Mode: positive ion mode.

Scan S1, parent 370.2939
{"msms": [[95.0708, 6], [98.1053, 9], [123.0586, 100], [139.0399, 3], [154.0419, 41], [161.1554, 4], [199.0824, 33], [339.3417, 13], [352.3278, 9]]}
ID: Ion formula probably C21H40NO4+. This scan alone may not settle the call. tR 394 s.

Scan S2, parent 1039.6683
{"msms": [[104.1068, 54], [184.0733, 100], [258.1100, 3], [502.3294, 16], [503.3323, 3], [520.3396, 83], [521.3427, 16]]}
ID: Ion formula probably C52H101N2O14P2+. Class: Glycerophospholipids. (p = 0.84). tR 405 s.

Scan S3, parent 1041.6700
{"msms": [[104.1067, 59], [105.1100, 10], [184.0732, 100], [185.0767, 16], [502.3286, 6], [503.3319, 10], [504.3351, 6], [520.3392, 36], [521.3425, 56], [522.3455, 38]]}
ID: Ion formula probably C52H101N2O14P2+. What was isolated is the M+2 isotope of that ion. (p = 0.57). tR 408 s.

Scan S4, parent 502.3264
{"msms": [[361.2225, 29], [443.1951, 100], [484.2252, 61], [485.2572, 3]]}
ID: Ion formula probably C26H49NO6P+. This scan alone may not settle the call. tR 408 s.

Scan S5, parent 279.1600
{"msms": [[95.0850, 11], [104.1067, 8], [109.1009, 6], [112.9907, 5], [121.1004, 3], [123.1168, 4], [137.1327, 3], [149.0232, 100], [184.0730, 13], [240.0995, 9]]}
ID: Ion C16H23O4+, likely [M+H]+ of C16H22O4; structure open. Class: Benzene and substituted derivatives. (p = 0.95). tR 412 s.
Structure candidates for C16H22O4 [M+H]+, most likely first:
- Dibutyl phthalate, CCCCOC(=O)c1ccccc1C(=O)OCCCC (0.30)
- Diisobutyl phthalate, CC(C)COC(=O)c1ccccc1C(=O)OCC(C)C (0.07)
- MEHP, CCCCC(CC)COC(=O)c1ccccc1C(=O)O (0.05)
- none of these (0.58)

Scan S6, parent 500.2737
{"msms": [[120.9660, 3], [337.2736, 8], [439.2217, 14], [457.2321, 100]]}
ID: Tentatively the lipid LPE 18:2 (C23H44NO7P, [M+Na]+). (p = 0.53). tR 420 s.

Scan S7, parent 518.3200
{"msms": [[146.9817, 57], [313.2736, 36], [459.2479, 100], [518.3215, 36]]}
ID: Precursor loses C3H9N to 459.2479. Tentatively the lipid LPC 16:0 (C24H50NO7P, [M+Na]+). (p = 0.64). tR 426 s.

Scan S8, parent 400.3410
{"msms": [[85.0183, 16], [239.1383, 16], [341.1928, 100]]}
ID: Ion formula C23H46NO4+; adduct and structure open. This scan alone may not settle the call. Some main peaks are unassigned, so the spectrum may be mixed. tR 427 s.

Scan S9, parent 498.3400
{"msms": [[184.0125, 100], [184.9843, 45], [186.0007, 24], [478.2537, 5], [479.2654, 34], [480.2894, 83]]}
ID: Ion formula probably C27H48NO7+. This scan alone may not settle the call. Some main peaks are unassigned, so the spectrum may be mixed. tR 430 s.

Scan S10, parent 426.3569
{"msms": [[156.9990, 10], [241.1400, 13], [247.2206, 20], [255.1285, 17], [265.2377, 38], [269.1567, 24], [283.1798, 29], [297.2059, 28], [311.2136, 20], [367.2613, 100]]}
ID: Ion formula probably C25H48NO4+. This scan alone may not settle the call. Some main peaks are unassigned, so the spectrum may be mixed. tR 440 s.

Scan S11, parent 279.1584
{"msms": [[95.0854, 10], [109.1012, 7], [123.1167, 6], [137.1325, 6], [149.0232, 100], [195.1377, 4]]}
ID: Ion C16H23O4+, likely [M+H]+ of C16H22O4; structure open. Class: Benzene and substituted derivatives. (p = 0.96). tR 441 s.
Structure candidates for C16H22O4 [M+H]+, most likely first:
- Dibutyl phthalate, CCCCOC(=O)c1ccccc1C(=O)OCCCC (0.30)
- Diisobutyl phthalate, CC(C)COC(=O)c1ccccc1C(=O)OCC(C)C (0.07)
- MEHP, CCCCC(CC)COC(=O)c1ccccc1C(=O)O (0.05)
- none of these (0.58)

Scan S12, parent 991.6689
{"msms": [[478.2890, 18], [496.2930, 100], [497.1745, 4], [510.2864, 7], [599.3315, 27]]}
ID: Ion formula C48H101N2O14P2+; adduct and structure open. This scan alone may not settle the call. (p = 0.96). tR 443 s.

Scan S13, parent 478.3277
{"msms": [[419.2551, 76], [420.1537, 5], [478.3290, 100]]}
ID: Precursor loses C3H9N to 419.2551. Probably LPC 16:0, C24H50NO7P, as [M+H-H2O]+. This scan alone may not settle the call. (p = 0.72). tR 444 s.

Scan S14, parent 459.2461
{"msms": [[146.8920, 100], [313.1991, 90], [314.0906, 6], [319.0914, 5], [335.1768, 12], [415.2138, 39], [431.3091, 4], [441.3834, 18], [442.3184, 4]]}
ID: Ion formula probably C21H41NaO7P+. This scan alone may not settle the call. tR 452 s.

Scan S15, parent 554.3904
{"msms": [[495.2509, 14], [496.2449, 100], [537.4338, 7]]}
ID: Ion formula probably C26H57N3O7P+. This scan alone may not settle the call. Some main peaks are unassigned, so the spectrum may be mixed. tR 456 s.

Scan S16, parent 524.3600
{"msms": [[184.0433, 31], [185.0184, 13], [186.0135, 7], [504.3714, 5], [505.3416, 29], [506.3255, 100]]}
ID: Ion formula probably C26H53NO7P+. What was isolated is the M+2 isotope of that ion. (p = 0.62). tR 462 s.

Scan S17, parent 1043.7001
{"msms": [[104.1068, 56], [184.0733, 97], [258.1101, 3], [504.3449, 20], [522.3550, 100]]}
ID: Ion formula C52H105N2O14P2+; adduct and structure open. Class: Glycerophospholipids. (p = 0.99). tR 462 s.

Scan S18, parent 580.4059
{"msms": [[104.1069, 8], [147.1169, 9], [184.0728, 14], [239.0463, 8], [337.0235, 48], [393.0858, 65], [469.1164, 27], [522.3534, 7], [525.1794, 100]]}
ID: Ion formula probably C28H59N3O7P+. This scan alone may not settle the call. Some main peaks are unassigned, so the spectrum may be mixed. tR 462 s.

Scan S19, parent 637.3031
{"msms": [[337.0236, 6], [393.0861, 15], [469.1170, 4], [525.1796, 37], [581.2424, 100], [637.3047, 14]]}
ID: Precursor loses C4H8 to 581.2424. Tentative formulas, best first: C29H49O15+ (score 0.86, explains 96%). If right, neutral C29H48O15, [M+H]+. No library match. tR 463 s.

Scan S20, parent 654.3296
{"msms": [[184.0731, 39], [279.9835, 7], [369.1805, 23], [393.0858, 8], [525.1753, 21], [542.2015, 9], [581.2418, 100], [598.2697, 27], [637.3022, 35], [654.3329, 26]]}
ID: Precursor loses NH3 to 637.3022, C4H8 to 598.2697. Ion formula probably C33H54NO8P2+. The call may need more than this one scan. (p = 0.67). tR 464 s.

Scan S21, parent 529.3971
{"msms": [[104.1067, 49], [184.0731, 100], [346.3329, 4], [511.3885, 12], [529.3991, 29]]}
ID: Precursor loses H2O to 511.3885. Low-mass fragments fit 104.1067 C5H14NO+. Commonly read as 104.1067 (choline), though other structures fit. Tentative formulas, best first: C32H53N2O4+ (score 0.81, explains 93%); C25H58N2O7P+ (score 0.17, explains 100%). If right, neutral C32H52N2O4, [M+H]+. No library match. tR 466 s.

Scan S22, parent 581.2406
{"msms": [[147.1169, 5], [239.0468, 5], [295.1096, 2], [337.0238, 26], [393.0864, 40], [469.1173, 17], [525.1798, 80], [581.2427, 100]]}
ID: Precursor loses C4H8 to 525.1798. Low-mass fragments fit 147.1169 C11H15+. Formula: undetermined. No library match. tR 471 s.

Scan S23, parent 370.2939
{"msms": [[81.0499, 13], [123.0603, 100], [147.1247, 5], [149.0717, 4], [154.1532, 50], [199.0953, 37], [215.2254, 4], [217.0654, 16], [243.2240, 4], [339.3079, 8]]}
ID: Ion formula probably C21H40NO4+. Some main peaks are unassigned, so the spectrum may be mixed. tR 478 s.

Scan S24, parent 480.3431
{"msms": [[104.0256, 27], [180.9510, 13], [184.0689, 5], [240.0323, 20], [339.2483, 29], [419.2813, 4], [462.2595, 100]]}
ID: Ion formula C24H51NO6P+; adduct and structure open. This scan alone may not settle the call. Some main peaks are unassigned, so the spectrum may be mixed. tR 481 s.

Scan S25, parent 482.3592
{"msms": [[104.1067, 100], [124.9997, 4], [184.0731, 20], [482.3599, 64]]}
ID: Probably LPC O-16:0, C24H52NO6P, as [M+H]+. (p = 0.84). tR 485 s.

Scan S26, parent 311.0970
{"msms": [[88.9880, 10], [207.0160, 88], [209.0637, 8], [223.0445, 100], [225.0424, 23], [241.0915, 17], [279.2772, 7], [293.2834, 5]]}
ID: Reads as siloxane background ion. This scan alone may not settle the call. (p = 0.93). tR 491 s.

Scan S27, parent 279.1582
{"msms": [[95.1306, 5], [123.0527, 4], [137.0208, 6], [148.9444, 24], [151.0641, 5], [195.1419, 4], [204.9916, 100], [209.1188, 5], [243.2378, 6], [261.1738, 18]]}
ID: Ion formula C16H23O4+; adduct and structure open. This scan alone may not settle the call. Some main peaks are unassigned, so the spectrum may be mixed. tR 496 s.

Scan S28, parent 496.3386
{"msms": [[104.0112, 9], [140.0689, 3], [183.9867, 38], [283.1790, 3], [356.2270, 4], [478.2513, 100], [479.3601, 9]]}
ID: Ion formula probably C24H51NO7P+. Some main peaks are unassigned, so the spectrum may be mixed. tR 499 s.

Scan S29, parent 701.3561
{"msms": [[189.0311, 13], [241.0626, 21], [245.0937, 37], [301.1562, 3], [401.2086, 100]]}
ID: Ion formula probably C35H59O10P2+. (p = 0.75). tR 502 s.

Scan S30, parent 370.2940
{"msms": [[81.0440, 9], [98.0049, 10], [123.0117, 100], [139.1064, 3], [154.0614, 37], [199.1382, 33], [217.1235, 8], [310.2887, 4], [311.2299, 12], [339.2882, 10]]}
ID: Ion formula probably C21H40NO4+. This scan alone may not settle the call. Some main peaks are unassigned, so the spectrum may be mixed. tR 508 s.

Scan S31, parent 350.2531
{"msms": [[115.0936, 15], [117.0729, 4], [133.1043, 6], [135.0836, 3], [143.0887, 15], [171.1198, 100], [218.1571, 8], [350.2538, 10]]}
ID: Tentative formulas, best first: C18H40NOS2+ (score 0.12, explains 81%). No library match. tR 514 s.

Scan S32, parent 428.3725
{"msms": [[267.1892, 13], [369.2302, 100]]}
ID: Ion formula probably C25H50NO4+. This scan alone may not settle the call. Some main peaks are unassigned, so the spectrum may be mixed. tR 517 s.

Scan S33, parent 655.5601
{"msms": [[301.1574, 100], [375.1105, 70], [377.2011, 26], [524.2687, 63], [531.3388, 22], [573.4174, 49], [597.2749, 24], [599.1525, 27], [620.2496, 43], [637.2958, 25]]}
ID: Ion formula probably C38H75N2O6+. This scan alone may not settle the call. tR 521 s.

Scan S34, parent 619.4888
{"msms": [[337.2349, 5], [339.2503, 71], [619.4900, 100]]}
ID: Ion formula probably C36H68NaO6+. (p = 0.73). tR 522 s.

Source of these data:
Organism or sample type: Homo sapiens
MS platform: LTQ Velos ETD
Study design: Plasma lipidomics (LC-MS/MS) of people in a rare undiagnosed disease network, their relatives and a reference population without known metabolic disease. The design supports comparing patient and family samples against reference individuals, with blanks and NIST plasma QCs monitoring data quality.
Material: blood plasma
Clinical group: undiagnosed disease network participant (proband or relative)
Method: LC-MS/MS lipidomics positive mode
Project: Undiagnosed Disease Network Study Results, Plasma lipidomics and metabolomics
